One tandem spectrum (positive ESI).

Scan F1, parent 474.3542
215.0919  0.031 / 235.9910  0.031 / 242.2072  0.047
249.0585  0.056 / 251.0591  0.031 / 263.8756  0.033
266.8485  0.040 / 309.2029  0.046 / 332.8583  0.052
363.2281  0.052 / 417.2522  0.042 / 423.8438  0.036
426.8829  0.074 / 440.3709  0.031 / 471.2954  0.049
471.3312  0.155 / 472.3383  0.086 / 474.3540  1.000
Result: Best ion formula, uncertain: C27H49NNaO4+. Another ion of the same compound would help confirm this. RT 7.1 min.

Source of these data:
Mass spectrometer: maXis
Run type: blank
Method: RP C18 LC-MS/MS positive, maXis qTOF
Dataset: AMG 500 antibiotics 09222016
Repository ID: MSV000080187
